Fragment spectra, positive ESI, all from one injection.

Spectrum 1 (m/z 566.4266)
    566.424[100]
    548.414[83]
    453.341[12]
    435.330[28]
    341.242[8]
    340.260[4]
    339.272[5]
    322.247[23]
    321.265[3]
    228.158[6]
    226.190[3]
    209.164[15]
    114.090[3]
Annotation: C30H56N5O5+; most likely C30H55N5O5 as [M+H]+. No structure assigned. Retention 4.3 min.
Fragment ions: m/z 114.090 C6H12NO+; m/z 209.164 C12H21N2O+; m/z 228.158 C12H22NO3+; m/z 322.247 C18H32N3O2+; m/z 341.242 C18H33N2O4+; m/z 435.330 C24H43N4O3+ (C6H13NO2 lost); m/z 453.341 C24H45N4O4+ (C6H11NO lost); m/z 548.414 C30H54N5O4+ (H2O lost); m/z 566.424 precursor
Chance of each structure for C30H55N5O5 [M+H]+: O=C1CCCCCNC(=O)CCCCCNC(=O)CCCCCNC(=O)CCCCCNC(=O)CCCCCN1 (0.45); not listed (0.55)

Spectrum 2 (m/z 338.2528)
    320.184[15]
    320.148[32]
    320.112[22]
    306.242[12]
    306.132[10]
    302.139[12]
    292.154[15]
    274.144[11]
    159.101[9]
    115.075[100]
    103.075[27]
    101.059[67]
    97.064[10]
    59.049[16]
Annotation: By mass alone: 115.075 C6H11O2+, 103.075 C5H11O2+, 101.059 C5H9O2+, 97.064 C6H9O+, 59.049 C3H7O+. Retention 4.4 min.

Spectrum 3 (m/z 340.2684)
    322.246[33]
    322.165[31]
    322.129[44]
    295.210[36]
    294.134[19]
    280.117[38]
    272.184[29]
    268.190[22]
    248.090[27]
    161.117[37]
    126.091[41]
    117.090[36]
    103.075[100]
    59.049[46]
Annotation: Neutral losses: C2H7N to 295.210. By mass alone: 126.091 C7H12NO+, 117.090 C6H13O2+, 103.075 C5H11O2+, 59.049 C3H7O+. Retention 4.4 min.

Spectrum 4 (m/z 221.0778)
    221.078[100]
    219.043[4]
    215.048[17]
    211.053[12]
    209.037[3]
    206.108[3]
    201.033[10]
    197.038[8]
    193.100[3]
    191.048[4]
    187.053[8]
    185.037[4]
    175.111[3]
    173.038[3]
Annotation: Unassigned. Retention 4.4 min.

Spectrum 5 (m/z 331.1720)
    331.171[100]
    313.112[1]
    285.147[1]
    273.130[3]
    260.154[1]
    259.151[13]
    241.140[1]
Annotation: Tentative composition C14H28NaO7+. A better scan would help confirm this. Retention 4.4 min.
Fragment ions: m/z 241.140 C11H22NaO4+ (C3H6O3 lost); m/z 259.151 C11H24NaO5+ (C3H4O2 lost); m/z 273.130 C11H22NaO6+ (C3H6O lost); m/z 331.171 precursor

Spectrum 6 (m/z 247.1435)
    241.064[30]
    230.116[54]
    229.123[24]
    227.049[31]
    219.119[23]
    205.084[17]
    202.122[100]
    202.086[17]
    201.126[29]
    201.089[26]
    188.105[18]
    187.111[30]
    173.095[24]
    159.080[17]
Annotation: Neutral losses: NH3 to 230.116, CH3NO to 202.122, C2H7N to 202.086. Retention 4.4 min.

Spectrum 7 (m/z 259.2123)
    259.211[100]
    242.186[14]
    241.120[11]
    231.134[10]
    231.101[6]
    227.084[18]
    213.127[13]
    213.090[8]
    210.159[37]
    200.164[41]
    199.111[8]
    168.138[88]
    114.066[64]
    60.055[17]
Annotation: C12H27N4O2+; most likely C12H26N4O2 as [M+H]+. No structure assigned. Retention 4.4 min.
Fragment ions: m/z 114.066 C4H8N3O+ (C8H19NO lost); m/z 168.138 C10H18NO+ (C2H9N3O lost); m/z 200.164 C11H22NO2+ (CH5N3 lost); m/z 210.159 C11H20N3O+ (CH7NO lost); m/z 242.186 C12H24N3O2+ (NH3 lost); m/z 259.211 precursor

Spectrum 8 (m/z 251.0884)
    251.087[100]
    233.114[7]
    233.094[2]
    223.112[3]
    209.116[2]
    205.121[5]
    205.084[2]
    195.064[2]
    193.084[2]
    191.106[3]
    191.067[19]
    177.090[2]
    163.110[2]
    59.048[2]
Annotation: Tentative composition C11H16NaO5+. This ion alone may not settle the call. Retention 4.5 min.
Fragment ions: m/z 59.048 C3H7O+ (C8H9NaO4 lost); m/z 177.090 C11H13O2+ (H3NaO3 lost); m/z 191.067 C9H12NaO3+ (C2H4O2 lost); m/z 193.084 C11H13O3+ (H3NaO2 lost); m/z 195.064 C10H11O4+ (CH5NaO lost); m/z 205.084 C10H14NaO3+ (CH2O2 lost); m/z 251.087 precursor

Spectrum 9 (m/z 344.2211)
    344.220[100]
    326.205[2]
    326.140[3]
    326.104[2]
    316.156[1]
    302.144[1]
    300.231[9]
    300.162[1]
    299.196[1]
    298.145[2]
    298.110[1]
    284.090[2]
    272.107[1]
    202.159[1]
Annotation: Ion formula C21H30NO3+; adduct and structure open. A better scan would help confirm this. Retention 4.5 min.

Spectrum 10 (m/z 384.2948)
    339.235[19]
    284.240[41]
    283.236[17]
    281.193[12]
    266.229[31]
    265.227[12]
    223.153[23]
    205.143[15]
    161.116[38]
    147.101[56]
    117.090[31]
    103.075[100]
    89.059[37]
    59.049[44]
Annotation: C18H42NO7+; most likely C18H38O7 as [M+NH4]+. No structure assigned. Retention 4.5 min.
Fragment ions: m/z 59.049 C3H7O+; m/z 89.059 C4H9O2+; m/z 103.075 C5H11O2+; m/z 117.090 C6H13O2+; m/z 147.101 C7H15O3+; m/z 161.116 C8H17O3+; m/z 205.143 C10H21O4+ (C8H21NO3 lost); m/z 223.153 C10H23O5+ (C8H19NO2 lost); m/z 339.235 C16H35O7+ (C2H7N lost)

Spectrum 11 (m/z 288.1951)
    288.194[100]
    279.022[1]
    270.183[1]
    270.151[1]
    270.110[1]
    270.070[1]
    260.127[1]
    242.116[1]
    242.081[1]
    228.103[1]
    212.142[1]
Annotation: Tentative composition C18H26NO2+. Retention 4.5 min.

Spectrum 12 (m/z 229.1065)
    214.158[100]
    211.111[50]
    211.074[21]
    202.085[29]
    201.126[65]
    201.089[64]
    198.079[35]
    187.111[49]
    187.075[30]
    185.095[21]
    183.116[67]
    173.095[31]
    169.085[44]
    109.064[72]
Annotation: Neutral losses: C2H4O2 to 169.085. By mass alone: 109.064 C7H9O+. Retention 4.6 min.

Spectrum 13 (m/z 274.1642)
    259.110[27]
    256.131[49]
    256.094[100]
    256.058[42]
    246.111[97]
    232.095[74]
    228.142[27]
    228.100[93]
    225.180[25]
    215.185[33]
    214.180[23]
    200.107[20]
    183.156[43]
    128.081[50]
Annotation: Tentative composition C13H24NO5+. A better scan would help confirm this. Retention 4.6 min.

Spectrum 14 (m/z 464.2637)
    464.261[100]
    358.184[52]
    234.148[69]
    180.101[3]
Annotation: Tentative composition C25H38NO7+. Retention 4.6 min.
Fragment ions: m/z 180.101 C10H14NO2+; m/z 234.148 C14H20NO2+; m/z 358.184 C17H28NO7+ (C8H10 lost); m/z 464.261 precursor

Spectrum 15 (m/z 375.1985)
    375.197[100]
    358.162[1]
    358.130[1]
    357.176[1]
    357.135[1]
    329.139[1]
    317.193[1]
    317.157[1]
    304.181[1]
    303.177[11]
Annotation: Ranked ion formulas (unconfirmed): C22H31O3S+ (61% of fragment height); C16H32NaO8+ (51% of fragment height). Assuming C22H31O3S+: fragment formulas: 317.193 C20H29OS+, 317.157 C19H25O2S+, 303.177 C19H27OS+. Retention 4.7 min.

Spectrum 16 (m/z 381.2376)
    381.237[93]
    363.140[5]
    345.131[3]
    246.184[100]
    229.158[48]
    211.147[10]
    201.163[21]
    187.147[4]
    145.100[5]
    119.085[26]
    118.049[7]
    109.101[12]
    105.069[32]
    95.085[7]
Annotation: By mass alone: 119.085 C9H11+, 118.049 C4H8NO3+, 109.101 C8H13+, 105.069 C8H9+, 95.085 C7H11+. Ranked ion formulas (unconfirmed): C20H33N2O5+ (74% of fragment height). Retention 4.7 min.

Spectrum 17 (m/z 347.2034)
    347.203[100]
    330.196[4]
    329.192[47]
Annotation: Neutral losses: H2O to 329.192. Ranked ion formulas (unconfirmed): C21H31O2S+ (63% of fragment height). The first would be C21H30O2S as [M+H]+. Retention 4.7 min.

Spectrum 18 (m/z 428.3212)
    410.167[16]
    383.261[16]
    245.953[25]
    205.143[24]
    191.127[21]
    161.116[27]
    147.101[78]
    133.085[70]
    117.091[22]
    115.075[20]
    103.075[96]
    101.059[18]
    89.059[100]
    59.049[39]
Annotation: Tentative composition C20H46NO8+. The call may need more than this one scan. Retention 4.7 min.
Fragment ions: m/z 59.049 C3H7O+; m/z 89.059 C4H9O2+; m/z 101.059 C5H9O2+; m/z 103.075 C5H11O2+; m/z 115.075 C6H11O2+; m/z 117.091 C6H13O2+; m/z 133.085 C6H13O3+; m/z 147.101 C7H15O3+; m/z 161.116 C8H17O3+; m/z 191.127 C9H19O4+; m/z 205.143 C10H21O4+; m/z 383.261 C18H39O8+ (C2H7N lost)

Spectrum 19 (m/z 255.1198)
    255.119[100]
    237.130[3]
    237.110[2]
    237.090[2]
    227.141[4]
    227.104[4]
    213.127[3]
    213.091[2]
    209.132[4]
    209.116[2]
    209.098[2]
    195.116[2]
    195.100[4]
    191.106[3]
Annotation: Tentative composition C11H20NaO5+. The call may need more than this one scan. Retention 4.7 min.

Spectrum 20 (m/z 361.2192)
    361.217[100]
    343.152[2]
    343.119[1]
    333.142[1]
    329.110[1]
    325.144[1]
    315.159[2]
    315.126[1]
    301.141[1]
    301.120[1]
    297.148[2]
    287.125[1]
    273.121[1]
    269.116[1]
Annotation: Ion formula C16H34NaO7+; adduct and structure open. This ion alone may not settle the call. Retention 4.7 min.

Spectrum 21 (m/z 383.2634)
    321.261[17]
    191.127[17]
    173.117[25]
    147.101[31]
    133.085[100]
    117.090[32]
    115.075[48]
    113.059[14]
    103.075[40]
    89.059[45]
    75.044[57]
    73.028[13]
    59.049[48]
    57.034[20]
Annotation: C18H39O8+; most likely C18H38O8 as [M+H]+. No structure assigned. Class: Organooxygen compounds. Retention 4.8 min.
Fragment ions: m/z 57.034 C3H5O+; m/z 59.049 C3H7O+; m/z 73.028 C3H5O2+; m/z 75.044 C3H7O2+; m/z 89.059 C4H9O2+; m/z 103.075 C5H11O2+; m/z 113.059 C6H9O2+; m/z 115.075 C6H11O2+; m/z 117.090 C6H13O2+; m/z 133.085 C6H13O3+; m/z 147.101 C7H15O3+; m/z 173.117 C9H17O3+; m/z 191.127 C9H19O4+ (C9H20O4 lost); m/z 321.261 C17H37O5+ (CH2O3 lost)

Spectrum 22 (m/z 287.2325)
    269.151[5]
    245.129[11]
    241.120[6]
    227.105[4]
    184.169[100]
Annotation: Tentative composition C15H31N2O3+. A better scan would help confirm this. Retention 4.8 min.
Fragment ions: m/z 184.169 C11H22NO+ (C4H9NO2 lost)

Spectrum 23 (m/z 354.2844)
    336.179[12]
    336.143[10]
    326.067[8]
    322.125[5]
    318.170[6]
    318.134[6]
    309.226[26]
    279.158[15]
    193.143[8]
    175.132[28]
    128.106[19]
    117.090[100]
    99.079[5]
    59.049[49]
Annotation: Tentative composition C17H40NO6+. Retention 4.9 min.
Fragment ions: m/z 59.049 C3H7O+; m/z 99.079 C6H11O+; m/z 117.090 C6H13O2+; m/z 128.106 C7H14NO+; m/z 175.132 C9H19O3+ (C8H21NO3 lost); m/z 193.143 C9H21O4+ (C8H19NO2 lost); m/z 309.226 C15H33O6+ (C2H7N lost)

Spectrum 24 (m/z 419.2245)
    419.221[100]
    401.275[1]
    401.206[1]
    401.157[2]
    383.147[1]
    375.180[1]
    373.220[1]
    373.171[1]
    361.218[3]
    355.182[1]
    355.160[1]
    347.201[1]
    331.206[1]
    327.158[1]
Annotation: C18H36NaO9+; most likely C18H36O9 as [M+Na]+. No structure assigned. Retention 4.9 min.

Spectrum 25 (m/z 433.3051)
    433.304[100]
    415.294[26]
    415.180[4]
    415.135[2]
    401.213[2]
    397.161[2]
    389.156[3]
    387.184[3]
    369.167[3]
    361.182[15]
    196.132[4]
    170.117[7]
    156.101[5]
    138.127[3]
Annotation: Tentative composition C25H41N2O4+. Retention 5.0 min.
Fragment ions: m/z 138.127 C9H16N+; m/z 156.101 C8H14NO2+; m/z 170.117 C9H16NO2+; m/z 196.132 C11H18NO2+; m/z 415.294 C25H39N2O3+ (H2O lost); m/z 433.304 precursor

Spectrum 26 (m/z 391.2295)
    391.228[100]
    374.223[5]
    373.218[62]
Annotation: [M+H]+ of C15H30N6O6, probably OCCN(CCO)c1nc(N(CCO)CCO)nc(N(CCO)CCO)n1. Retention 5.0 min.
Fragment ions: m/z 373.218 C15H29N6O5+ (H2O lost); m/z 391.228 precursor
Chance of each structure for C15H30N6O6 [M+H]+: OCCN(CCO)c1nc(N(CCO)CCO)nc(N(CCO)CCO)n1 (0.70); not listed (0.30)

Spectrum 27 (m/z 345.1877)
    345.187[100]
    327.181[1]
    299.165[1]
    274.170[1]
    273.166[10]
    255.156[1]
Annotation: Tentative composition C15H30NaO7+. Retention 5.0 min.
Fragment ions: m/z 255.156 C12H24NaO4+ (C3H6O3 lost); m/z 273.166 C12H26NaO5+ (C3H4O2 lost); m/z 345.187 precursor

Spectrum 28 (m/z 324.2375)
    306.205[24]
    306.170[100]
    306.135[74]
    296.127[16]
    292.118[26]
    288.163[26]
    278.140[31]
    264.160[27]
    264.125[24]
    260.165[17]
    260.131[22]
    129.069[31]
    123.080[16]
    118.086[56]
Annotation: Tentative composition C15H34NO6+. This ion alone may not settle the call. Retention 5.0 min.

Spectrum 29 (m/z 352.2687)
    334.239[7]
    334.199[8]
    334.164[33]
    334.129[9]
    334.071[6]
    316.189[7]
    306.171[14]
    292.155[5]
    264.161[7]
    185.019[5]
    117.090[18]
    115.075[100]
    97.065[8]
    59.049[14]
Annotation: By mass alone: 117.090 C6H13O2+, 115.075 C6H11O2+, 97.065 C6H9O+, 59.049 C3H7O+. Retention 5.1 min.

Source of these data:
Source given for the study: environmental samples
Mass spectrometer: LTQ Orbitrap Elite
Run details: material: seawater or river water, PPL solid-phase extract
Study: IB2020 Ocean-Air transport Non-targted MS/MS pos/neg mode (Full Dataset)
